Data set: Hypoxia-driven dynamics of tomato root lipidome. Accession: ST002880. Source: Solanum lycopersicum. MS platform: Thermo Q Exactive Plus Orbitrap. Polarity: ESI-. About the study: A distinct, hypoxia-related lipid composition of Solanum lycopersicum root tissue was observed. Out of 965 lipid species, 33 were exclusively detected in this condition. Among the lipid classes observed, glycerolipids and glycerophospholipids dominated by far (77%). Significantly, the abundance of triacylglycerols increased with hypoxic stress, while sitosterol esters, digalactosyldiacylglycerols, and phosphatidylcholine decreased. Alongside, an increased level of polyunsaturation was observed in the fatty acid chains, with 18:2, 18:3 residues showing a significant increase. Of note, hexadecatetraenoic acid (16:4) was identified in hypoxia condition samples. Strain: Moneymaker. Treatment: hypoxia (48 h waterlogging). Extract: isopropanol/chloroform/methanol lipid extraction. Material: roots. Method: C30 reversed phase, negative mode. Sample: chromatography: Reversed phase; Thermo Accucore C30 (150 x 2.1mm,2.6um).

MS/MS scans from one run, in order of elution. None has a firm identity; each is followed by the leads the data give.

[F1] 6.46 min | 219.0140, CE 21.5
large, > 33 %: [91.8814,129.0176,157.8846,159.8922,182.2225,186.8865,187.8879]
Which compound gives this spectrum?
Likely inorganic or metal-containing ion. Estimated probability 0.80.

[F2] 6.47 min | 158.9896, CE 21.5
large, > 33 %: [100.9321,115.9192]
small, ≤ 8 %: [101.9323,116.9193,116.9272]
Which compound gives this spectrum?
Likely inorganic or metal-containing ion. Estimated probability 0.80. The spectrum may be mixed.

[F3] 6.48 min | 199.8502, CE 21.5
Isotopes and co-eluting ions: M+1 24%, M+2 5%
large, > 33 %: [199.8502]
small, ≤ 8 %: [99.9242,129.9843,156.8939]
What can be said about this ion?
Likely inorganic or metal-containing ion. This scan alone may not settle the call. Estimated probability 0.78.

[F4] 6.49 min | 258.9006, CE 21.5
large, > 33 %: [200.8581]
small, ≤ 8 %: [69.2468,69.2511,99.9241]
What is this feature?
Likely inorganic or metal-containing ion. This scan alone may not settle the call. Estimated probability 0.78.

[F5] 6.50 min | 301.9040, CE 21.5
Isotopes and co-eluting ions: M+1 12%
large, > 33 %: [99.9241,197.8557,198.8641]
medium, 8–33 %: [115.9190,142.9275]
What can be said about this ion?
Likely inorganic or metal-containing ion. Estimated probability 0.80.

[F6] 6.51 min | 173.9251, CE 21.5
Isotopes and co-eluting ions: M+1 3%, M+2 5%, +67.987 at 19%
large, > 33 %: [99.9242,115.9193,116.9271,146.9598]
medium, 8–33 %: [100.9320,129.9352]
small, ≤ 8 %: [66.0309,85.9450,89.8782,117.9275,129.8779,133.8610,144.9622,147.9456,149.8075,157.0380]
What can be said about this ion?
Likely inorganic or metal-containing ion. Estimated probability 0.80.

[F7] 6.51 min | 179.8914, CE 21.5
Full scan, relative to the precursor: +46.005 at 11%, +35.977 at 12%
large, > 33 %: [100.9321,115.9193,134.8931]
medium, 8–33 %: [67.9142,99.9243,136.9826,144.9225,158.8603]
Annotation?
Likely inorganic or metal-containing ion. Estimated probability 0.80.

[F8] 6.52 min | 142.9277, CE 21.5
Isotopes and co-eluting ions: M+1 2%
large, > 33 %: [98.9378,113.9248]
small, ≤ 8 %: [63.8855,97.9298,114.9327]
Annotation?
Likely inorganic or metal-containing ion. This scan alone may not settle the call. Estimated probability 0.78.

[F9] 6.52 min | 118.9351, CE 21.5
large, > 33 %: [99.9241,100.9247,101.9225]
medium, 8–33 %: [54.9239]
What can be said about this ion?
Likely inorganic or metal-containing ion. This scan alone may not settle the call. Estimated probability 0.78. The spectrum may be mixed.

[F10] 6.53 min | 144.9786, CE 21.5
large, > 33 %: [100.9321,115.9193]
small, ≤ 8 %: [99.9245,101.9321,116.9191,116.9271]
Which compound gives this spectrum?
Likely inorganic or metal-containing ion. Estimated probability 0.80. The spectrum may be mixed.

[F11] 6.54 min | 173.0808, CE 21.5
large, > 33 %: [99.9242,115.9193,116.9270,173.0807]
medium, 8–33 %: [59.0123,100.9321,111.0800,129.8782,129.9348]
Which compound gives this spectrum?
Likely inorganic or metal-containing ion. Estimated probability 0.80.

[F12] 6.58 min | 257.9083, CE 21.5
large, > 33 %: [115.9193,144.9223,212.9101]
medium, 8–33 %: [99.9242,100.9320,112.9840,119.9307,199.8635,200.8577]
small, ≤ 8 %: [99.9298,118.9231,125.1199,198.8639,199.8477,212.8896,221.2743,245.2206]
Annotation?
Likely inorganic or metal-containing ion. Estimated probability 0.80.

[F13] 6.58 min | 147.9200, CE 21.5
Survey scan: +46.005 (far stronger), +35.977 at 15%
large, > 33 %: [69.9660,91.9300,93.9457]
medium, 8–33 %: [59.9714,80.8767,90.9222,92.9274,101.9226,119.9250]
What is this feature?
Likely inorganic or metal-containing ion. Estimated probability 0.80.

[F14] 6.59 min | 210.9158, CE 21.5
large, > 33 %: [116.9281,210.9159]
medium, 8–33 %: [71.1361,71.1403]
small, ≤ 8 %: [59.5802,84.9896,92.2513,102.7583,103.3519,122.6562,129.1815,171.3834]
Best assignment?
Likely inorganic or metal-containing ion. This scan alone may not settle the call. Estimated probability 0.78.

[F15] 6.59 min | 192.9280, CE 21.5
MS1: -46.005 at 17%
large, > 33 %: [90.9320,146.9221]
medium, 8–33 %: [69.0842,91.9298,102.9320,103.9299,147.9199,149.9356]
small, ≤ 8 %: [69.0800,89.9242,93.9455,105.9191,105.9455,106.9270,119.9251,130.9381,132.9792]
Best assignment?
Likely inorganic or metal-containing ion. Estimated probability 0.80.

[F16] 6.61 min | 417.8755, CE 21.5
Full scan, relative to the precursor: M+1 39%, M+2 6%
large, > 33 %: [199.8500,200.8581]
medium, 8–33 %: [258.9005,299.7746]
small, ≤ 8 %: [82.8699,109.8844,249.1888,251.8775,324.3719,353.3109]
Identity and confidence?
Likely inorganic or metal-containing ion. Estimated probability 0.80.
